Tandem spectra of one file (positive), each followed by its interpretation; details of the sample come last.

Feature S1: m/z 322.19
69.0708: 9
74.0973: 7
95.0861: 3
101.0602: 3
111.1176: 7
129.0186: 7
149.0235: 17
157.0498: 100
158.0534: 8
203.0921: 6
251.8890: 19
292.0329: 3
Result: Fragments with one fitting formula: 111.1176 C8H15+, 74.0973 C4H12N+, 69.0708 C5H9+. tR 24.5 min.

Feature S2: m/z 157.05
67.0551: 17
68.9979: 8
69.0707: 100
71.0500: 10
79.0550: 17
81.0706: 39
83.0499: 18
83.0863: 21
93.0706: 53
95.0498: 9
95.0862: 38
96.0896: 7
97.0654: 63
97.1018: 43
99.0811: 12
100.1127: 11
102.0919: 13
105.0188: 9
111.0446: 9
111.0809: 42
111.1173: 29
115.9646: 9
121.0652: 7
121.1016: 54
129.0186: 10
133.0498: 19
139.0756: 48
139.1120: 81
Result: Fragments with one fitting formula: 97.0654 C6H9O+, 81.0706 C6H9+, 69.0707 C5H9+. tR 24.5 min.

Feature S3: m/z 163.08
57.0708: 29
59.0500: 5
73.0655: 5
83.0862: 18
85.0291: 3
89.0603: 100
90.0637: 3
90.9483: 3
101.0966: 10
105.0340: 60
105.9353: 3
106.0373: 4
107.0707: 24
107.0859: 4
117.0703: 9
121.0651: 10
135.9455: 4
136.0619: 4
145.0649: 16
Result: Fragments with one fitting formula: 89.0603 C4H9O2+, 83.0862 C6H11+, 57.0708 C4H9+. Possible markers: 89.0603 (polyethylene glycol unit). tR 24.5 min.

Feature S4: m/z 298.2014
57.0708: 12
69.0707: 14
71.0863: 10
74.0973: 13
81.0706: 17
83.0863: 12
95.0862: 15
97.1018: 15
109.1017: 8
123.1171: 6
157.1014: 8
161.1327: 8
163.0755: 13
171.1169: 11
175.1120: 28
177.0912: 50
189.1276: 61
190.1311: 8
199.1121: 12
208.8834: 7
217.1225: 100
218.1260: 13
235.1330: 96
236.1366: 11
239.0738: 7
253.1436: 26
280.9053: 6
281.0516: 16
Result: Fragments with one fitting formula: 97.1018 C7H13+, 95.0862 C7H11+, 81.0706 C6H9+. tR 24.5 min.

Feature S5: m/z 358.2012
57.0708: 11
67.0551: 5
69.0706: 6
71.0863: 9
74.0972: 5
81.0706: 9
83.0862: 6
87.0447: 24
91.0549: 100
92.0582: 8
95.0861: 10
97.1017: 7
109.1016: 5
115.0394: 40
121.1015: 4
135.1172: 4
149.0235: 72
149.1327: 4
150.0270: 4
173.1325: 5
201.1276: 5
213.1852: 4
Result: Fragments with one fitting formula: 115.0394 C5H7O3+, 91.0549 C7H7+, 87.0447 C4H7O2+. Possible markers: 91.0549 (benzyl or tropylium). tR 24.6 min.

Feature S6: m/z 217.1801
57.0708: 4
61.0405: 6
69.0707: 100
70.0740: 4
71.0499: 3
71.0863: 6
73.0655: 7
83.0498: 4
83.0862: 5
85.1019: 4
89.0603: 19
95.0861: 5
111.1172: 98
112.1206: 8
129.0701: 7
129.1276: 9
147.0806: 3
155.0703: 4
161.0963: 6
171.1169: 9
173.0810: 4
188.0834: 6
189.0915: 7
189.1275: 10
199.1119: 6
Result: Fragments with one fitting formula: 111.1172 C8H15+, 89.0603 C4H9O2+, 69.0707 C5H9+. Possible markers: 89.0603 (polyethylene glycol unit). tR 24.6 min.

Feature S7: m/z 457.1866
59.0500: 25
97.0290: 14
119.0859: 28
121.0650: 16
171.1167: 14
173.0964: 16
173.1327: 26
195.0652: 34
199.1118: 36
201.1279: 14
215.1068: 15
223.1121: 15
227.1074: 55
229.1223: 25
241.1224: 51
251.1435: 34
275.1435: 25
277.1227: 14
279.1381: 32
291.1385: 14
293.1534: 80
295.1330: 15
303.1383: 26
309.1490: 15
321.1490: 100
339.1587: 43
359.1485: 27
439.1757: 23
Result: Reads as calcium adduct ion (CaC16H35NO11+). Estimated probability 0.63. tR 24.6 min.

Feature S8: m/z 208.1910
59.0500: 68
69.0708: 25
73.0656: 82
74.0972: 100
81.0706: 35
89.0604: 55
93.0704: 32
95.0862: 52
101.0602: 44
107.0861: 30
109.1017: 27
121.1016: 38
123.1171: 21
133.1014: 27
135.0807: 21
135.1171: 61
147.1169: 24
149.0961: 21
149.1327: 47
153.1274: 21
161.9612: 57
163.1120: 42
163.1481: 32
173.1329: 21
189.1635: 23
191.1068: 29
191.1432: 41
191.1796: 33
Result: Fragments with one fitting formula: 74.0972 C4H12N+. tR 24.7 min.

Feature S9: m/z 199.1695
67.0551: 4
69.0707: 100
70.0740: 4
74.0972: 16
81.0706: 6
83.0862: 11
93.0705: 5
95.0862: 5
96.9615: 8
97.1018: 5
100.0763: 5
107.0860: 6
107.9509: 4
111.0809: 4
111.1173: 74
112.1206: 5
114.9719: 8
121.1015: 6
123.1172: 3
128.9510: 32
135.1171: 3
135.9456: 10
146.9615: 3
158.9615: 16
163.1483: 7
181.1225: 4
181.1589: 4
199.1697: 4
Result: Fragments with one fitting formula: 111.1173 C8H15+, 83.0862 C6H11+, 69.0707 C5H9+. tR 24.7 min.

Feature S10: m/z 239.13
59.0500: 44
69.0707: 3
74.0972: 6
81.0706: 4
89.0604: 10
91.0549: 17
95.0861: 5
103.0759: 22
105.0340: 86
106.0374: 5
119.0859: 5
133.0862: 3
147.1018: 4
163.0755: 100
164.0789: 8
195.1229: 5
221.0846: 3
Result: Fragments with one fitting formula: 103.0759 C5H11O2+, 91.0549 C7H7+, 59.0500 C3H7O+. Possible markers: 91.0549 (benzyl or tropylium). tR 24.7 min.

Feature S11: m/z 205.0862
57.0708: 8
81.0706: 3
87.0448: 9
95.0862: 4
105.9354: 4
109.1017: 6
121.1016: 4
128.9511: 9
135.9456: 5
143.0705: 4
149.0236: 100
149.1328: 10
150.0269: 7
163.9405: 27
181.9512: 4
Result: Fragments with one fitting formula: 87.0448 C4H7O2+, 57.0708 C4H9+. tR 24.7 min.

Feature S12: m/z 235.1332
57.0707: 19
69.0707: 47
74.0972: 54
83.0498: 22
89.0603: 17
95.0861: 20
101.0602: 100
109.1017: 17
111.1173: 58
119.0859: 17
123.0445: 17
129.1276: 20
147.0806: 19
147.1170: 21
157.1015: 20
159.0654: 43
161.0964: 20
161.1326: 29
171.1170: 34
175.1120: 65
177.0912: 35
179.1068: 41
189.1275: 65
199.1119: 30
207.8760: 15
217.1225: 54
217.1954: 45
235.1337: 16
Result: Fragments with one fitting formula: 111.1173 C8H15+, 101.0602 C5H9O2+, 74.0972 C4H12N+. tR 24.7 min.

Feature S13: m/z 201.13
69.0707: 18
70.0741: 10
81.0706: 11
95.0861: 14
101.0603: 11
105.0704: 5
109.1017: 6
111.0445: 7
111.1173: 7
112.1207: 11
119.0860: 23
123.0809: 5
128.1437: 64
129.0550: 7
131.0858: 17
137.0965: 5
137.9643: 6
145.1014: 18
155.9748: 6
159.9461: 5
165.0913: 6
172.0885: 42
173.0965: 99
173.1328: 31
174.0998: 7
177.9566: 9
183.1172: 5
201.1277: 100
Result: Fragments with one fitting formula: 128.1437 C8H18N+, 95.0861 C7H11+, 69.0707 C5H9+. tR 24.7 min.

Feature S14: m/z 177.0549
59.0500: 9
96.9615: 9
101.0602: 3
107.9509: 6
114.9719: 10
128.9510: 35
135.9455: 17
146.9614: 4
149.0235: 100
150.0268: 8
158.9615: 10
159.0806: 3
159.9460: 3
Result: Fragments with one fitting formula: 59.0500 C3H7O+. tR 24.7 min.

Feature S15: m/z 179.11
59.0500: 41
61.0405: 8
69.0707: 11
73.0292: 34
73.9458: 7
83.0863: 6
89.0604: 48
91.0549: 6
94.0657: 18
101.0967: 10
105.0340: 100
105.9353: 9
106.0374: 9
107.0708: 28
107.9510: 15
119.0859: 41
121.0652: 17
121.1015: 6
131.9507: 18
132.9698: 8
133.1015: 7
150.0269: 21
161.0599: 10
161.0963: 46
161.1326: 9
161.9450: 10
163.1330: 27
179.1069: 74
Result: Fragments with one fitting formula: 101.0967 C6H13O+, 89.0604 C4H9O2+, 59.0500 C3H7O+. Possible markers: 89.0604 (polyethylene glycol unit). tR 24.7 min.

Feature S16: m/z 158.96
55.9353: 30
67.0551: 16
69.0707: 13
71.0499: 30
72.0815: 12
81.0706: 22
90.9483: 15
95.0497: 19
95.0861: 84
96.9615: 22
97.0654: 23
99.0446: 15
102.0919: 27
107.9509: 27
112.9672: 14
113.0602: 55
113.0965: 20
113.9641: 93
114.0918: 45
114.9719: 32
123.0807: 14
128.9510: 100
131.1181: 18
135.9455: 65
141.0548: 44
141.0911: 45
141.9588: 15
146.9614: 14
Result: No annotation. tR 24.8 min.

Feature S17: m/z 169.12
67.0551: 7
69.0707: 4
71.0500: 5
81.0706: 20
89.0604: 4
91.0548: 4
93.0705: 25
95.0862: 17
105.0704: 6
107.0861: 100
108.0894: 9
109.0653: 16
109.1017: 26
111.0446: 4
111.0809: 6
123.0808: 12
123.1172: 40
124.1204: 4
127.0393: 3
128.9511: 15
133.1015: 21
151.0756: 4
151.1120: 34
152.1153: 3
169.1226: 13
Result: Fragments with one fitting formula: 109.0653 C7H9O+, 95.0862 C7H11+, 93.0705 C7H9+. tR 24.8 min.

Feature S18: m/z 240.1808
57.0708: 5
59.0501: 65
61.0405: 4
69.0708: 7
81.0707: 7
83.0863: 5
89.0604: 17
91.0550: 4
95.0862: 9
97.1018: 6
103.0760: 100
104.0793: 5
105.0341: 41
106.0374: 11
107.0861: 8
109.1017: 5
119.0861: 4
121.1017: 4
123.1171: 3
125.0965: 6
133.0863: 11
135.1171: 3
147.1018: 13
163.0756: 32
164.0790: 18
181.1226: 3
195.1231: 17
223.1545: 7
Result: Fragments with one fitting formula: 81.0707 C6H9+, 69.0708 C5H9+. tR 24.8 min.

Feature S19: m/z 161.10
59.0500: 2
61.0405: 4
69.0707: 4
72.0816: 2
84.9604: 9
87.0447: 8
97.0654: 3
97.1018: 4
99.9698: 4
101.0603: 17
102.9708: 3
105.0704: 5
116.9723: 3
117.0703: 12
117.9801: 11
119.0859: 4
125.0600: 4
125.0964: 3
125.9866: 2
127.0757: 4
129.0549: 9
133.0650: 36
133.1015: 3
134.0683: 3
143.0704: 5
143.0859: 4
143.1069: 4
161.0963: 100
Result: Fragments with one fitting formula: 97.1018 C7H13+, 69.0707 C5H9+, 59.0500 C3H7O+. tR 24.8 min.

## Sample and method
Organism: Aspergillus aculeatus
Mass spectrometer: Q Exactive
Study: FAC-MS A terreus
Keywords: FAC-MS
